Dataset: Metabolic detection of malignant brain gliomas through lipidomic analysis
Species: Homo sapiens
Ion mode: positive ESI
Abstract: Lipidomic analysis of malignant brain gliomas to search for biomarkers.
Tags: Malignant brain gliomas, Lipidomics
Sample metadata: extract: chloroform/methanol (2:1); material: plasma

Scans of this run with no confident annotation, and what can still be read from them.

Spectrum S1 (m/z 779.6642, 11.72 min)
59.0612[999] <C2H7N2+>
81.0706[62] <C6H9+>
88.1126[55] <C5H14N+>
95.0861[76] <C7H11+>
109.1018[41] <C8H13+>
159.1169[80] <C12H15+>
367.3359[225] <C27H43+>
399.3622[229] <C28H47O+>
400.3649[56]
403.3125[60] <C28H39N2+>
ID: Tentative composition C50H87N2O4+. Another ion of the same compound would help confirm this. Estimated probability 0.64.

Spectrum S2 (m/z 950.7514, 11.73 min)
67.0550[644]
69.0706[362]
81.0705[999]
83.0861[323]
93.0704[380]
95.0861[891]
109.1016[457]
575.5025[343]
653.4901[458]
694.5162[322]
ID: By mass alone: 109.1016 C8H13+, 95.0861 C7H11+, 93.0704 C7H9+, 83.0861 C6H11+, 81.0705 C6H9+, 69.0706 C5H9+, 67.0550 C5H7+.

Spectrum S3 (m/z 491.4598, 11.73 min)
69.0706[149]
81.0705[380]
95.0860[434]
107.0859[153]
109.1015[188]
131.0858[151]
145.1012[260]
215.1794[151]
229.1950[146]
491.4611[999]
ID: Tentative formulas, best first: C31H59N2O2+, score 0.09. By mass alone: 145.1012 C11H13+, 131.0858 C10H11+, 109.1015 C8H13+, 107.0859 C8H11+, 95.0860 C7H11+, 81.0705 C6H9+, 69.0706 C5H9+.

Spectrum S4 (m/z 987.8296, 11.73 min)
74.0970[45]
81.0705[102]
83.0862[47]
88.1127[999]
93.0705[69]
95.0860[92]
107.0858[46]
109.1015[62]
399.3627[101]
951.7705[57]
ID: By mass alone: 109.1015 C8H13+, 95.0860 C7H11+, 93.0705 C7H9+, 88.1127 C5H14N+, 81.0705 C6H9+.

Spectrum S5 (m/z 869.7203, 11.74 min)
67.0550[584] <C5H7+>
71.0863[508] <C5H11+>
81.0706[844] <C6H9+>
93.0704[586] <C7H9+>
95.0861[782] <C7H11+>
179.1431[825] <C12H19O+>
277.2163[999] <C18H29O2+>
575.5035[836] <C37H67O4+>
589.4825[483] <C37H65O5+>
613.4824[789] <C39H65O5+>
ID: Tentative composition C55H97O7+.

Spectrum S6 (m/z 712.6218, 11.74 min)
81.0705[163] <C6H9+>
95.0860[195] <C7H11+>
109.1015[191] <C8H13+>
135.1170[184] <C10H15+>
147.1169[283] <C11H15+>
149.1325[97] <C11H17+>
161.1324[234] <C12H17+>
175.1483[113] <C13H19+>
369.3515[999] <C27H45+>
370.3549[207]
ID: [M+NH4]+ of C46H78O4; a weak lead is CCCCCCCCC=CCCCCCCCC(=O)OC(=O)OC1CCC2(C)C(=CCC3C2CCC2(C)C(C(C)CCCC(C)C)CCC32)C1 or something close to it. Class: Steroids and steroid derivatives. Estimated probability 0.52.

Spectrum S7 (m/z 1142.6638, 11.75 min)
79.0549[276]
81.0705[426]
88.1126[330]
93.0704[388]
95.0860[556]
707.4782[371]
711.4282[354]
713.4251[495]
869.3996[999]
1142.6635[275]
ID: By mass alone: 95.0860 C7H11+, 93.0704 C7H9+, 88.1126 C5H14N+, 81.0705 C6H9+, 79.0549 C6H7+.

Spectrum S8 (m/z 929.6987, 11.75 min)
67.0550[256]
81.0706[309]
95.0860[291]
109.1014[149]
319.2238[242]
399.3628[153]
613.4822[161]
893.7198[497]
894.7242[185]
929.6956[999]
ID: By mass alone: 109.1014 C8H13+, 95.0860 C7H11+, 81.0706 C6H9+, 67.0550 C5H7+.

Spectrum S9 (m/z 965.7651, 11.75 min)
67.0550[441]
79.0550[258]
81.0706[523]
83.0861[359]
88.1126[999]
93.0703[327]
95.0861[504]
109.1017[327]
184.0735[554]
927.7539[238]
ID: By mass alone: 109.1017 C8H13+, 95.0861 C7H11+, 93.0703 C7H9+, 88.1126 C5H14N+, 83.0861 C6H11+, 81.0706 C6H9+, 79.0550 C6H7+, 67.0550 C5H7+.

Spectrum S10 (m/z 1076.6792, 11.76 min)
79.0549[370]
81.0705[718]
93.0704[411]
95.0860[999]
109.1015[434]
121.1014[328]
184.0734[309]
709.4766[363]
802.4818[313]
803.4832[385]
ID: By mass alone: 121.1014 C9H13+, 109.1015 C8H13+, 95.0860 C7H11+, 93.0704 C7H9+, 81.0705 C6H9+, 79.0549 C6H7+.

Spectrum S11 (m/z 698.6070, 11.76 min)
81.0705[280] <C6H9+>
95.0861[301] <C7H11+>
109.1016[305] <C8H13+>
135.1170[247] <C10H15+>
147.1169[417] <C11H15+>
149.1326[160] <C11H17+>
161.1325[329] <C12H17+>
175.1482[144] <C13H19+>
369.3515[999] <C27H45+>
370.3545[180]
ID: Ion C45H80NO4+, likely [M+NH4]+ of C45H76O4; structure open. Estimated probability 0.79.

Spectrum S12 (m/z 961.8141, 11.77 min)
67.0549[635] <C5H7+>
69.0706[455] <C5H9+>
81.0706[999] <C6H9+>
88.1127[637] <C5H14N+>
93.0705[442] <C7H9+>
95.0861[931] <C7H11+>
107.0860[422] <C8H11+>
109.1017[486] <C8H13+>
121.1016[506] <C9H13+>
925.7452[608]
ID: Tentative composition C58H109N2O8+. Another ion of the same compound would help confirm this. Estimated probability 0.59.

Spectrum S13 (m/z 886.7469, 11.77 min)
67.0550[749] <C5H7+>
81.0705[999] <C6H9+>
93.0704[497] <C7H9+>
95.0860[781] <C7H11+>
277.2161[793] <C18H29O2+>
573.4875[500] <C37H65O4+>
575.5032[507] <C37H67O4+>
589.4822[555] <C37H65O5+>
613.4828[579] <C39H65O5+>
615.4979[465] <C39H67O5+>
ID: Tentative composition C55H100NO7+.

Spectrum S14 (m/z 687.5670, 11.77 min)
81.0705[56] <C6H9+>
95.0861[58] <C7H11+>
109.1015[44] <C8H13+>
135.1169[38] <C10H15+>
147.1165[58] <C11H15+>
161.1324[48] <C12H17+>
301.2141[127] <C18H30NaO2+>
319.2245[329] <C18H32NaO3+>
369.3516[156]
687.5684[999] <C45H76NaO3+ precursor>
ID: Tentative composition C45H76NaO3+. Estimated probability 0.57.

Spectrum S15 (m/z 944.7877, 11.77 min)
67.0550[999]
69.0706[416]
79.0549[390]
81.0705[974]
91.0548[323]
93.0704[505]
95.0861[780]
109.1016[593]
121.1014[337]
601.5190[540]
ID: By mass alone: 121.1014 C9H13+, 109.1016 C8H13+, 95.0861 C7H11+, 93.0704 C7H9+, 91.0548 C7H7+, 81.0705 C6H9+, 79.0549 C6H7+, 69.0706 C5H9+, 67.0550 C5H7+. Commonly read as 91.0548 (benzyl or tropylium), though other structures fit.

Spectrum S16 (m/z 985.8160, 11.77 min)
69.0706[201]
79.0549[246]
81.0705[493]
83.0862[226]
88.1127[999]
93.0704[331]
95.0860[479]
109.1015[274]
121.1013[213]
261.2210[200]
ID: By mass alone: 121.1013 C9H13+, 109.1015 C8H13+, 95.0860 C7H11+, 93.0704 C7H9+, 88.1127 C5H14N+, 83.0862 C6H11+, 81.0705 C6H9+, 79.0549 C6H7+, 69.0706 C5H9+.

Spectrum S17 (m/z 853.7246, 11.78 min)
67.0549[739] <C5H7+>
69.0706[608] <C5H9+>
81.0706[735] <C6H9+>
88.1127[960]
95.0860[968] <C7H11+>
105.0703[522] <C8H9+>
159.1166[499] <C12H15+>
259.2054[732] <C18H27O+>
399.3618[582] <C28H47O+>
853.7269[999] <C55H97O6+ precursor>
ID: Tentative composition C55H97O6+. Another ion of the same compound would help confirm this. Estimated probability 0.74.

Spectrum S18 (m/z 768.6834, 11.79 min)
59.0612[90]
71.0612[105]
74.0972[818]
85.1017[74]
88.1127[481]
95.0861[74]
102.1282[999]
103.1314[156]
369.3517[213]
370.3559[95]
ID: By mass alone: 102.1282 C6H16N+, 95.0861 C7H11+, 88.1127 C5H14N+, 85.1017 C6H13+, 74.0972 C4H12N+, 71.0612 C3H7N2+, 59.0612 C2H7N2+.

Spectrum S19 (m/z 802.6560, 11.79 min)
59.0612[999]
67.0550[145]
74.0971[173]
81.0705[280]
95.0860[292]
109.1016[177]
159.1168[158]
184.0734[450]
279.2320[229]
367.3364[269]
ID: By mass alone: 159.1168 C12H15+, 109.1016 C8H13+, 95.0860 C7H11+, 81.0705 C6H9+, 74.0971 C4H12N+, 67.0550 C5H7+, 59.0612 C2H7N2+.

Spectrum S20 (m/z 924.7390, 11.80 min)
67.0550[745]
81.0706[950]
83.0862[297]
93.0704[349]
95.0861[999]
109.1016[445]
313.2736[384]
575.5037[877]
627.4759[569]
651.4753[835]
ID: Tentative composition C56H100NaO8+.

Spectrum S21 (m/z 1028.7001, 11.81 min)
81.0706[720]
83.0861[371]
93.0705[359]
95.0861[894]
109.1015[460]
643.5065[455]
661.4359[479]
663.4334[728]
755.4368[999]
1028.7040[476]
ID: By mass alone: 109.1015 C8H13+, 95.0861 C7H11+, 93.0705 C7H9+, 83.0861 C6H11+, 81.0706 C6H9+.

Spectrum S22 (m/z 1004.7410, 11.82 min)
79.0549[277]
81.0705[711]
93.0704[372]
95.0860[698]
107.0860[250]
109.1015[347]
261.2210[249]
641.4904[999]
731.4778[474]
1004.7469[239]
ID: By mass alone: 109.1015 C8H13+, 107.0860 C8H11+, 95.0860 C7H11+, 93.0704 C7H9+, 81.0705 C6H9+, 79.0549 C6H7+.

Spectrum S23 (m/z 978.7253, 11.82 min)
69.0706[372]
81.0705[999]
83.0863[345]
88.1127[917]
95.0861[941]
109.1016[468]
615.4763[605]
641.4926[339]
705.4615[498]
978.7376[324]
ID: By mass alone: 109.1016 C8H13+, 95.0861 C7H11+, 88.1127 C5H14N+, 83.0863 C6H11+, 81.0705 C6H9+, 69.0706 C5H9+.

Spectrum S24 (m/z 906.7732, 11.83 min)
67.0550[850] <C5H7+>
69.0706[541] <C5H9+>
79.0549[520] <C6H7+>
81.0705[952] <C6H9+>
93.0704[621] <C7H9+>
95.0861[860] <C7H11+>
277.2162[512] <C18H29O2+>
577.5190[999] <C37H69O4+>
589.4819[515] <C37H65O5+>
615.4979[619]
ID: Tentative composition C55H104NO8+.

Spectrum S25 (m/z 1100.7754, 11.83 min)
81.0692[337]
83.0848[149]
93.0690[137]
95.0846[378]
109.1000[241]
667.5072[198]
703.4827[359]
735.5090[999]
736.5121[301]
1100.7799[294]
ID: By mass alone: 83.0848 C6H11+.

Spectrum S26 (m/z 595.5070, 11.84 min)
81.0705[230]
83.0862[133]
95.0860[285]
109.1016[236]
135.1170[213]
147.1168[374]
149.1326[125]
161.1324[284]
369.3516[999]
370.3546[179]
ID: Tentative formulas, best first: C40H67O3+, score 0.67. If right, neutral C40H66O3, [M+H]+. Assuming C40H67O3+: peaks explained: 369.3516 C27H45+, 161.1324 C12H17+, 149.1326 C11H17+, 147.1168 C11H15+, 135.1170 C10H15+, 109.1016 C8H13+, 95.0860 C7H11+, 83.0862 C6H11+, 81.0705 C6H9+.

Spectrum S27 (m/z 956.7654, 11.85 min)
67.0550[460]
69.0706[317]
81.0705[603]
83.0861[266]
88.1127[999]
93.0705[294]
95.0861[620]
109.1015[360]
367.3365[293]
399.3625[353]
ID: By mass alone: 109.1015 C8H13+, 95.0861 C7H11+, 93.0705 C7H9+, 88.1127 C5H14N+, 83.0861 C6H11+, 81.0705 C6H9+, 69.0706 C5H9+, 67.0550 C5H7+.

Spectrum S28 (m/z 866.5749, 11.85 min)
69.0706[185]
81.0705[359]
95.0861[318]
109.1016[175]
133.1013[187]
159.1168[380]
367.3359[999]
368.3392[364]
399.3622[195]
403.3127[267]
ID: By mass alone: 159.1168 C12H15+, 133.1013 C10H13+, 109.1016 C8H13+, 95.0861 C7H11+, 81.0705 C6H9+, 69.0706 C5H9+.

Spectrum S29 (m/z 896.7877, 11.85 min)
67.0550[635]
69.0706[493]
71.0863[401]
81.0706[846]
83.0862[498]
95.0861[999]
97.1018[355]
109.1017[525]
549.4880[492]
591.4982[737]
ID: By mass alone: 109.1017 C8H13+, 97.1018 C7H13+, 95.0861 C7H11+, 83.0862 C6H11+, 81.0706 C6H9+, 71.0863 C5H11+, 69.0706 C5H9+, 67.0550 C5H7+.

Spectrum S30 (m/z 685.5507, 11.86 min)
73.0473[29]
81.0704[47] <C6H9+>
91.0584[33]
95.0860[56] <C7H11+>
109.1018[45] <C8H13+>
317.2087[988] <C18H30NaO3+>
318.2117[90]
334.2493[47]
369.3516[35]
685.5518[999] <C45H74NaO3+ precursor>
ID: Ion C45H74NaO3+, likely [M+Na]+ of C45H74O3; structure open. Class: Steroids and steroid derivatives. Estimated probability 0.78.

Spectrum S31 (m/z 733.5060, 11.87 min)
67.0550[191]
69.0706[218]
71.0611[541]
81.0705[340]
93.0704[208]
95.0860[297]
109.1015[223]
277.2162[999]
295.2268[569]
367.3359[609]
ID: By mass alone: 109.1015 C8H13+, 95.0860 C7H11+, 93.0704 C7H9+, 81.0705 C6H9+, 71.0611 C3H7N2+, 69.0706 C5H9+, 67.0550 C5H7+.

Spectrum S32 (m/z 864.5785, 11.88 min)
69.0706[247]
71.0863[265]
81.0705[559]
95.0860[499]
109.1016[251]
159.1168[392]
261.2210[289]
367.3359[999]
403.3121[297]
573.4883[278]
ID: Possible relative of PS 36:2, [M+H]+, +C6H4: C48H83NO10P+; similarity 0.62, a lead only. By mass alone: 159.1168 C12H15+, 109.1016 C8H13+, 95.0860 C7H11+, 81.0705 C6H9+, 71.0863 C5H11+, 69.0706 C5H9+.

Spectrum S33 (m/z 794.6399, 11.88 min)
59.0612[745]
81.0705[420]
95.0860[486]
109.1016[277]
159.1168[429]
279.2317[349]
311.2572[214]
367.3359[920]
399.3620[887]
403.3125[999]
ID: By mass alone: 159.1168 C12H15+, 109.1016 C8H13+, 95.0860 C7H11+, 81.0705 C6H9+, 59.0612 C2H7N2+.

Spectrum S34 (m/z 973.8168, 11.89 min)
74.0971[310] <C4H12N+>
79.0549[167] <C6H7+>
81.0706[378] <C6H9+>
83.0862[168] <C6H11+>
88.1127[194] <C5H14N+>
91.0547[145] <C7H7+>
95.0861[334] <C7H11+>
102.1282[999] <C6H16N+>
109.1016[169] <C8H13+>
575.5029[157]
ID: Tentative composition C59H109N2O8+. Another ion of the same compound would help confirm this. Estimated probability 0.64.
